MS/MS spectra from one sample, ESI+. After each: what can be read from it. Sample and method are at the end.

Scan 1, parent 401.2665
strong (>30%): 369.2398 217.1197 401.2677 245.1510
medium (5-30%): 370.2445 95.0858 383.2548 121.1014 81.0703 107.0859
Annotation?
Low-mass fragments fit 107.0859 C8H11+, 95.0858 C7H11+, 81.0703 C6H9+. No confident formula. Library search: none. Retention time: 320 s.

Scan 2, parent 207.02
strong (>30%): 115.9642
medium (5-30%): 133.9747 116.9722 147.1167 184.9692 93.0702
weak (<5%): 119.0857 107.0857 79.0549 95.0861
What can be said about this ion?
Likely inorganic or metal-containing ion. A better scan would help confirm this. Retention time: 321 s.

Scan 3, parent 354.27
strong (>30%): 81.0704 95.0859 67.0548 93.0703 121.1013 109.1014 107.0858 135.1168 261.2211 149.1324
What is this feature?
Low-mass fragments fit 109.1014 C8H13+, 107.0858 C8H11+, 95.0859 C7H11+, 93.0703 C7H9+, 81.0704 C6H9+, 67.0548 C5H7+. No confident formula. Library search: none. Retention time: 314 s.

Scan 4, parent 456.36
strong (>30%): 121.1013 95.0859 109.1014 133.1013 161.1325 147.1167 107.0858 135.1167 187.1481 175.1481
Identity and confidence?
Low-mass fragments fit 161.1325 C12H17+, 109.1014 C8H13+, 107.0858 C8H11+, 95.0859 C7H11+. No confident formula. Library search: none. Retention time: 327 s.

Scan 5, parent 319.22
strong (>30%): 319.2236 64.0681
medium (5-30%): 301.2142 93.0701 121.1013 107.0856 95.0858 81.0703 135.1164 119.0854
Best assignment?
Low-mass fragments fit 119.0854 C9H11+, 107.0856 C8H11+, 95.0858 C7H11+, 93.0701 C7H9+, 81.0703 C6H9+. No confident formula. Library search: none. Retention time: 320 s.

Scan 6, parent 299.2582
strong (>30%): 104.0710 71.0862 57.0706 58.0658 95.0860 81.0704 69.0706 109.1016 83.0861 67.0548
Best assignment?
Low-mass fragments fit 109.1016 C8H13+, 95.0860 C7H11+, 83.0861 C6H11+, 81.0704 C6H9+, 71.0862 C5H11+, 67.0548 C5H7+. No confident formula. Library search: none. Retention time: 322 s.

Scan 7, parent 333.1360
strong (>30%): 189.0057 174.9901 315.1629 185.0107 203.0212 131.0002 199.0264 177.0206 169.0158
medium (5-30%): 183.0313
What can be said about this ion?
No confident formula. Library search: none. Retention time: 322 s.

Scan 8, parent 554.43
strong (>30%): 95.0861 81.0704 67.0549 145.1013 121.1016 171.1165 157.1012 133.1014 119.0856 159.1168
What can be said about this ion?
Low-mass fragments fit 171.1165 C13H15+, 157.1012 C12H13+, 119.0856 C9H11+, 95.0861 C7H11+, 81.0704 C6H9+. No confident formula. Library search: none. Retention time: 322 s.

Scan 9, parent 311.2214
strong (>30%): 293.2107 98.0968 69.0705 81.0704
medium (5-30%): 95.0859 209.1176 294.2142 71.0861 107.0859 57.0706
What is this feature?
Low-mass fragments fit 107.0859 C8H11+, 98.0968 C6H12N+, 95.0859 C7H11+, 81.0704 C6H9+, 71.0861 C5H11+, 69.0705 C5H9+. No confident formula. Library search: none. Retention time: 319 s.

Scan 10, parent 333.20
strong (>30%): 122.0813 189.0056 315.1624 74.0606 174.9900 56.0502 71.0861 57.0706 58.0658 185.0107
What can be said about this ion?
Low-mass fragments fit 122.0813 C4H12NO3+, 74.0606 C3H8NO+, 71.0861 C5H11+. No confident formula. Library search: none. Retention time: 319 s.

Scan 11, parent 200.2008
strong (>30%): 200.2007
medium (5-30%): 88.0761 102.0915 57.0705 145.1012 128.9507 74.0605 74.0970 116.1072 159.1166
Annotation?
Low-mass fragments fit 116.1072 C6H14NO+, 102.0915 C5H12NO+, 88.0761 C4H10NO+, 74.0970 C4H12N+, 74.0605 C3H8NO+, 57.0705 C4H9+. No confident formula. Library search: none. Retention time: 327 s.

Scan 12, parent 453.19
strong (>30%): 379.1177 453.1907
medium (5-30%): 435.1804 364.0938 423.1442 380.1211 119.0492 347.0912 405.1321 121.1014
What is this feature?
No confident formula. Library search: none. Retention time: 323 s.

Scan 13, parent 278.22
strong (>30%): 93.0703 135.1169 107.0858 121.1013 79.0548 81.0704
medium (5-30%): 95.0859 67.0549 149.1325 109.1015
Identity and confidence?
Ion formula C18H29O2+; adduct and structure open. What was isolated is the M+1 isotope of that ion. Retention time: 320 s.

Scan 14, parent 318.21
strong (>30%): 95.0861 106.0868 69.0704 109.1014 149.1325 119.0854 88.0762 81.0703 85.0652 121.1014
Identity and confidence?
Low-mass fragments fit 109.1014 C8H13+, 106.0868 C4H12NO2+, 95.0861 C7H11+, 88.0762 C4H10NO+, 85.0652 C5H9O+, 81.0703 C6H9+, 69.0704 C5H9+. No confident formula. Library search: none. Retention time: 318 s.

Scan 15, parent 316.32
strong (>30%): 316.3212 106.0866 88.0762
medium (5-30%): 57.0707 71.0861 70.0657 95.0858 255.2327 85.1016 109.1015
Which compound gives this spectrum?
Low-mass fragments fit 109.1015 C8H13+, 106.0866 C4H12NO2+, 95.0858 C7H11+, 88.0762 C4H10NO+, 85.1016 C6H13+, 71.0861 C5H11+, 70.0657 C4H8N+. No confident formula. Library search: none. Retention time: 318 s.

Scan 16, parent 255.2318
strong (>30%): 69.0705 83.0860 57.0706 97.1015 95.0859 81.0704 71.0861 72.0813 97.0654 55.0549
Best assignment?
Low-mass fragments fit 97.1015 C7H13+, 97.0654 C6H9O+, 95.0859 C7H11+, 83.0860 C6H11+, 81.0704 C6H9+, 71.0861 C5H11+, 69.0705 C5H9+, 55.0549 C4H7+. No confident formula. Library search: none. Retention time: 328 s.

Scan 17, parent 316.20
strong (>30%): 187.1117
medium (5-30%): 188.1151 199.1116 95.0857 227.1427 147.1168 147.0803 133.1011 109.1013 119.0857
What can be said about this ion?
Low-mass fragments fit 119.0857 C9H11+, 109.1013 C8H13+, 95.0857 C7H11+. No confident formula. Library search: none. Retention time: 329 s.

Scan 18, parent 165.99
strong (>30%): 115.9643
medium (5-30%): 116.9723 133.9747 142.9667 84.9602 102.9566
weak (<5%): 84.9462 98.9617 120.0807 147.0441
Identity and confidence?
Likely inorganic or metal-containing ion. Retention time: 317 s.

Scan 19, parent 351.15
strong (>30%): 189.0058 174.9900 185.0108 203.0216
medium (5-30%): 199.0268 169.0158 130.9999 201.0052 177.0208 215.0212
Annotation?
Likely nickel adduct ion: NiC15H33O3S+. Retention time: 321 s.

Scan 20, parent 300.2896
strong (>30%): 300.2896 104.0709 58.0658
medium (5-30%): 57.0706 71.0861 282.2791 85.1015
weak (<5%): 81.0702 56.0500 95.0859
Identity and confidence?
Low-mass fragments fit 104.0709 C4H10NO2+, 95.0859 C7H11+, 85.1015 C6H13+, 81.0702 C6H9+, 71.0861 C5H11+, 56.0500 C3H6N+. No confident formula. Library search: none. Retention time: 319 s.

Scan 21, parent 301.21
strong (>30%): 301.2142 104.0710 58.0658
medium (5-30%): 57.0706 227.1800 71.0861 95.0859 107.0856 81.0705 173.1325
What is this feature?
Low-mass fragments fit 104.0710 C4H10NO2+, 95.0859 C7H11+, 81.0705 C6H9+, 71.0861 C5H11+. No confident formula. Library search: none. Retention time: 323 s.

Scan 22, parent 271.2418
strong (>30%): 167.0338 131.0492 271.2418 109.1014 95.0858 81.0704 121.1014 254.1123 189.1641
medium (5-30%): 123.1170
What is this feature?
Low-mass fragments fit 109.1014 C8H13+, 95.0858 C7H11+, 81.0704 C6H9+. No confident formula. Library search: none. Retention time: 311 s.

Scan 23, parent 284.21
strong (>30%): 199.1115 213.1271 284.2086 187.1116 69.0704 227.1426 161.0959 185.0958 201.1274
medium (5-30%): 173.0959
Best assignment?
Low-mass fragments fit 69.0704 C5H9+. No confident formula. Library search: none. Retention time: 311 s.

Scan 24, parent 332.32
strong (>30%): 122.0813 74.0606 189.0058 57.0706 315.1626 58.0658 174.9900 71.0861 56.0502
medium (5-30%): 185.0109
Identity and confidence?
Low-mass fragments fit 122.0813 C4H12NO3+, 74.0606 C3H8NO+, 71.0861 C5H11+. No confident formula. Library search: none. Retention time: 319 s.

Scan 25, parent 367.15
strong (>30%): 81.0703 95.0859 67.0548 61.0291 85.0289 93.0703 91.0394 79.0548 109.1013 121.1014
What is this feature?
Low-mass fragments fit 109.1013 C8H13+, 95.0859 C7H11+, 93.0703 C7H9+, 91.0394 C3H7O3+, 85.0289 C4H5O2+, 81.0703 C6H9+, 79.0548 C6H7+, 67.0548 C5H7+. No confident formula. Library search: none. Retention time: 314 s.

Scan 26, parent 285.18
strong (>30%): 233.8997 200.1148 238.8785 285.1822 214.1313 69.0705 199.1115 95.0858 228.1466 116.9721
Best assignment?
Low-mass fragments fit 95.0858 C7H11+, 69.0705 C5H9+. No confident formula. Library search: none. Retention time: 313 s.

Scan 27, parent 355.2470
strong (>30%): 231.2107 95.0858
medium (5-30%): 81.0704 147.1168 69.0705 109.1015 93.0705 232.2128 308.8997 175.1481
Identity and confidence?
Low-mass fragments fit 109.1015 C8H13+, 95.0858 C7H11+, 93.0705 C7H9+, 81.0704 C6H9+, 69.0705 C5H9+. No confident formula. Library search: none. Retention time: 328 s.

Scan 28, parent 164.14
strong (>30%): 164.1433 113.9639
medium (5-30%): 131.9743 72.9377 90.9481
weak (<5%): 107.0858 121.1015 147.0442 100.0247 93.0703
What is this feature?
No confident formula. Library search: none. Retention time: 317 s.

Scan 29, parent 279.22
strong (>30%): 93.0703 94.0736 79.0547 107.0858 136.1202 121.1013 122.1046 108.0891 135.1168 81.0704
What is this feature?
Low-mass fragments fit 79.0547 C6H7+. No confident formula. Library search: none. Retention time: 321 s.

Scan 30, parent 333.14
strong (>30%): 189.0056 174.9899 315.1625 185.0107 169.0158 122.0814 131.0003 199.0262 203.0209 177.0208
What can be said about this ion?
Low-mass fragments fit 122.0814 C4H12NO3+. No confident formula. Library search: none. Retention time: 318 s.

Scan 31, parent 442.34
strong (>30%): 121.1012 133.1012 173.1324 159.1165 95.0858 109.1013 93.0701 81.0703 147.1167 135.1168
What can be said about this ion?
Ion formula C29H45O3+; adduct and structure open. What was isolated is the M+1 isotope of that ion. Retention time: 326 s.

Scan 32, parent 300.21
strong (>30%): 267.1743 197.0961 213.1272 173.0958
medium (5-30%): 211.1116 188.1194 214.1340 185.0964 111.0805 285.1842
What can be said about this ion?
Likely calcium adduct ion: CaC14H32N2O2+. Retention time: 311 s.

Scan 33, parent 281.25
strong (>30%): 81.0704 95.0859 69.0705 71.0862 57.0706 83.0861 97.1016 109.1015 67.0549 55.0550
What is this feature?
Low-mass fragments fit 83.0861 C6H11+, 81.0704 C6H9+, 71.0862 C5H11+, 69.0705 C5H9+. No confident formula. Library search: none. Retention time: 322 s.

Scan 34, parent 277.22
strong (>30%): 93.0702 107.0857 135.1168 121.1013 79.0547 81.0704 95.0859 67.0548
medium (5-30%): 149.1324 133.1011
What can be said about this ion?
Low-mass fragments fit 67.0548 C5H7+. No confident formula. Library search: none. Retention time: 329 s.

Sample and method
Source: Euphorbiaceae
Mass spectrometer: Q-Exactive Plus
Preparation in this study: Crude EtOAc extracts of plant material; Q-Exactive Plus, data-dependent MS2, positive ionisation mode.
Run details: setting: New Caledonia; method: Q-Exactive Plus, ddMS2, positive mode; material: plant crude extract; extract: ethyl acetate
Dataset: New Caledonian Euphorbiaceae part1
Keywords: euphorbiaceae, new-caledonia
Accession: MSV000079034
